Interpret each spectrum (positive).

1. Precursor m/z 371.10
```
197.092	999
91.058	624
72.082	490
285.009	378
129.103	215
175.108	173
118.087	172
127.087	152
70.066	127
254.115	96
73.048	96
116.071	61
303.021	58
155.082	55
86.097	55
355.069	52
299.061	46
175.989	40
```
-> Reads as metal adduct ion. (p = 0.57). tR 15.3 min.

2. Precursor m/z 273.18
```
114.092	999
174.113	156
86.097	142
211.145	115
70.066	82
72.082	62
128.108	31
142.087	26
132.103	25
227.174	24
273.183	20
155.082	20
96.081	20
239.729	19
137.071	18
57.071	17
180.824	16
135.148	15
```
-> Fragments with one fitting formula: 86.097 C5H12N+, 72.082 C4H10N+, 70.066 C4H8N+. No confident formula. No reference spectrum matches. tR 15.3 min.

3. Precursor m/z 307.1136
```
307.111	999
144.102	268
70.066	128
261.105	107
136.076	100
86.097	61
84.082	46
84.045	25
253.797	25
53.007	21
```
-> Fragments with one fitting formula: 86.097 C5H12N+, 84.082 C5H10N+, 84.045 C4H6NO+, 70.066 C4H8N+. No confident formula. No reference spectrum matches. tR 15.4 min.

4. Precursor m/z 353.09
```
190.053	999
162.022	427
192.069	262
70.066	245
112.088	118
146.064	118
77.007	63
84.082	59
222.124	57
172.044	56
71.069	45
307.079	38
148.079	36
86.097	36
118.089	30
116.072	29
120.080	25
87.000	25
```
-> Fragments with one fitting formula: 84.082 C5H10N+, 70.066 C4H8N+. No confident formula. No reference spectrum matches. tR 15.6 min.

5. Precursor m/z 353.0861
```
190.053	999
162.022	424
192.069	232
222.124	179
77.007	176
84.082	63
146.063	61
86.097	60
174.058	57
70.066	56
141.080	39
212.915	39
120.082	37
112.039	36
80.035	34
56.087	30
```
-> Fragments with one fitting formula: 86.097 C5H12N+, 84.082 C5H10N+, 70.066 C4H8N+. No confident formula. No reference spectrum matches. tR 15.8 min.

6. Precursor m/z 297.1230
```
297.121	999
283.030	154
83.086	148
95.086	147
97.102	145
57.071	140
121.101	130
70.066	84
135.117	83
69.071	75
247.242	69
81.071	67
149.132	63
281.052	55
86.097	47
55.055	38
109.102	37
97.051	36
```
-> Fragments with one fitting formula: 109.102 C8H13+, 97.102 C7H13+, 95.086 C7H11+, 86.097 C5H12N+, 83.086 C6H11+, 81.071 C6H9+, 70.066 C4H8N+, 69.071 C5H9+, 57.071 C4H9+, 55.055 C4H7+. No confident formula. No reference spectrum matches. tR 15.8 min.

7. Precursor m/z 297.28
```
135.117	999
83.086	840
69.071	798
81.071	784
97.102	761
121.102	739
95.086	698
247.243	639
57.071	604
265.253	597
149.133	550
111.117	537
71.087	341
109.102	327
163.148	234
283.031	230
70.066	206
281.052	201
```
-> Fragments with one fitting formula: 111.117 C8H15+, 109.102 C8H13+, 97.102 C7H13+, 95.086 C7H11+, 83.086 C6H11+, 81.071 C6H9+, 71.087 C5H11+, 70.066 C4H8N+, 69.071 C5H9+, 57.071 C4H9+. No confident formula. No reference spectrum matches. tR 15.8 min.

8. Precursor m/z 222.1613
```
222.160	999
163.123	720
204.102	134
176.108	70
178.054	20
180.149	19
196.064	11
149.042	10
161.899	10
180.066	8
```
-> No confident formula. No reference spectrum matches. tR 15.9 min.

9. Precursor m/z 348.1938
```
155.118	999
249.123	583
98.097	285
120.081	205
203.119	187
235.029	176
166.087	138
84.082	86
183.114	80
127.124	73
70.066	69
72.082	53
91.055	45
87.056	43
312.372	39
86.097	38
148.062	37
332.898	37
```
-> Fragments with one fitting formula: 127.124 C7H15N2+, 120.081 C8H10N+, 98.097 C6H12N+, 84.082 C5H10N+, 72.082 C4H10N+, 70.066 C4H8N+. No confident formula. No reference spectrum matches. tR 16.0 min.

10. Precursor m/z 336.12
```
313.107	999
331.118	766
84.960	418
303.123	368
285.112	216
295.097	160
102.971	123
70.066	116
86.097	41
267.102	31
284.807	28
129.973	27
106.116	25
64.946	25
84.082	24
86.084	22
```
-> Probably not a sample metabolite as such: calcium adduct ion, CaC11H24N2O7+. (p = 0.58). tR 16.1 min.

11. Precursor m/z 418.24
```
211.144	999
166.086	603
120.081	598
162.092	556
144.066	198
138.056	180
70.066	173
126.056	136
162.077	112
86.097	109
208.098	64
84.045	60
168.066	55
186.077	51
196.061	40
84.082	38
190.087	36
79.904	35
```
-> Fragments with one fitting formula: 86.097 C5H12N+, 84.045 C4H6NO+, 70.066 C4H8N+. No confident formula. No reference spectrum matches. tR 16.1 min.

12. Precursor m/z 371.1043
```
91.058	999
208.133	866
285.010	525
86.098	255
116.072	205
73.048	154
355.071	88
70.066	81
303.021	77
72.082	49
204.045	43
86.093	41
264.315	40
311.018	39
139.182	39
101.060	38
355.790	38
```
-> Fragments with one fitting formula: 116.072 C5H10NO2+, 86.098 C5H12N+, 70.066 C4H8N+. No confident formula. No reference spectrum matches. tR 16.3 min.

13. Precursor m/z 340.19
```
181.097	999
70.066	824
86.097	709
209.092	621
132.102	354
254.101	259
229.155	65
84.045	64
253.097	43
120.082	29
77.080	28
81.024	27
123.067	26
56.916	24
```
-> Fragments with one fitting formula: 86.097 C5H12N+, 84.045 C4H6NO+, 70.066 C4H8N+. No confident formula. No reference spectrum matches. tR 16.4 min.

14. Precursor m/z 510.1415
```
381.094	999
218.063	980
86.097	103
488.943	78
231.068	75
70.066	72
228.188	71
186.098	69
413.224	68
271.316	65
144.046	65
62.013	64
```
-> Fragments with one fitting formula: 86.097 C5H12N+, 70.066 C4H8N+. No confident formula. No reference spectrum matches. tR 16.9 min.

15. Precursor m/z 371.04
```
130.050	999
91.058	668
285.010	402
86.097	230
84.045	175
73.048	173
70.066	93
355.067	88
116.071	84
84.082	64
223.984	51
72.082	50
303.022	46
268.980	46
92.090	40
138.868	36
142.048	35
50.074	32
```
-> Fragments with one fitting formula: 116.071 C5H10NO2+, 86.097 C5H12N+, 84.082 C5H10N+, 84.045 C4H6NO+, 70.066 C4H8N+. No confident formula. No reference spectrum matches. tR 17.0 min.

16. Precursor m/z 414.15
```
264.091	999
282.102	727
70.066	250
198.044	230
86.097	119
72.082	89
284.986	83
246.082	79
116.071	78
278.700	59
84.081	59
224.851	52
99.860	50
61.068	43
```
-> Fragments with one fitting formula: 116.071 C5H10NO2+, 86.097 C5H12N+, 84.081 C5H10N+, 72.082 C4H10N+, 70.066 C4H8N+. No confident formula. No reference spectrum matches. tR 17.0 min.

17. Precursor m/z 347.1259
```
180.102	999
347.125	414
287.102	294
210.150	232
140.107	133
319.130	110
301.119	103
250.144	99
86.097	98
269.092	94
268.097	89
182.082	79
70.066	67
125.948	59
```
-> Fragments with one fitting formula: 86.097 C5H12N+, 70.066 C4H8N+. No confident formula. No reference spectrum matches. tR 17.2 min.

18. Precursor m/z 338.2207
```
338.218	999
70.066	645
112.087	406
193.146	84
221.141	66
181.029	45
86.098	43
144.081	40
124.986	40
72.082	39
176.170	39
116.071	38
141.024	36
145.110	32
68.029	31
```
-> Fragments with one fitting formula: 116.071 C5H10NO2+, 86.098 C5H12N+, 72.082 C4H10N+, 70.066 C4H8N+. No confident formula. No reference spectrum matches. tR 17.3 min.

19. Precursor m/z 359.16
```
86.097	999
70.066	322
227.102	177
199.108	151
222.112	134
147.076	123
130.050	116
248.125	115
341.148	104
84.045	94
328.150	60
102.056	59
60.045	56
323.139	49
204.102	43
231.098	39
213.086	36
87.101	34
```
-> Fragments with one fitting formula: 130.050 C5H8NO3+, 102.056 C4H8NO2+, 86.097 C5H12N+, 84.045 C4H6NO+, 70.066 C4H8N+, 60.045 C2H6NO+. No confident formula. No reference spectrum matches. tR 17.4 min.

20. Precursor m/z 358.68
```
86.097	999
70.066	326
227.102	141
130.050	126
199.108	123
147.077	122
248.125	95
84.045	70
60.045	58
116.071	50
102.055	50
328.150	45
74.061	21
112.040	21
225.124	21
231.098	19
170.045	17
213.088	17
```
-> Fragments with one fitting formula: 86.097 C5H12N+, 84.045 C4H6NO+, 70.066 C4H8N+, 60.045 C2H6NO+. No confident formula. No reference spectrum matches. tR 17.4 min.

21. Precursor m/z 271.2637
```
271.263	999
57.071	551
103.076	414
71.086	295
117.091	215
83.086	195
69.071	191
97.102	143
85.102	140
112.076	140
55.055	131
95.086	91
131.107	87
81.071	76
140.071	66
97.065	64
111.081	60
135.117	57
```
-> Fragments with one fitting formula: 97.102 C7H13+, 85.102 C6H13+, 83.086 C6H11+, 71.086 C5H11+, 69.071 C5H9+, 57.071 C4H9+, 55.055 C4H7+. No confident formula. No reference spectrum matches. tR 17.5 min.

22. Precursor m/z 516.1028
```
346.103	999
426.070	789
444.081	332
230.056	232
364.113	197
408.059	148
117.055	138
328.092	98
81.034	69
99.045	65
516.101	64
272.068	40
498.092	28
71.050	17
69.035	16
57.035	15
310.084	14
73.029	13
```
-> Fragments with one fitting formula: 117.055 C5H9O3+. No confident formula. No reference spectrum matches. tR 17.5 min.

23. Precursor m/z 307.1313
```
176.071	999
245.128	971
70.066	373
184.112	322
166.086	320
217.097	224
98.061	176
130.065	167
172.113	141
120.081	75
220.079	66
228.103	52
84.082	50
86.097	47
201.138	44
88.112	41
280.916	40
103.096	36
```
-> Fragments with one fitting formula: 70.066 C4H8N+. No confident formula. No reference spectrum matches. tR 17.8 min.

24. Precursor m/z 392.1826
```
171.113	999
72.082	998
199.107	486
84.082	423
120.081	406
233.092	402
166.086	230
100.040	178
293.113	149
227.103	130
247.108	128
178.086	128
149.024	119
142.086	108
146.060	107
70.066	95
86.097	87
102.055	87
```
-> Fragments with one fitting formula: 102.055 C4H8NO2+, 100.040 C4H6NO2+, 86.097 C5H12N+, 84.082 C5H10N+, 72.082 C4H10N+, 70.066 C4H8N+. No confident formula. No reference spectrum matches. tR 18.0 min.

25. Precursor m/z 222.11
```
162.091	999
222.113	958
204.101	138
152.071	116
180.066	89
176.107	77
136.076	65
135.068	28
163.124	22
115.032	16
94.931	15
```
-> No confident formula. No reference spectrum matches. tR 18.1 min.

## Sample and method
Source: Streptomyces coelicolor
MS platform: Diones UltiMate 3000
Preparation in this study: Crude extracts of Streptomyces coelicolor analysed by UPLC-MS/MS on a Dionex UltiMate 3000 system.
Study: Streptomyces data August 2019
Tags: Streptomyces
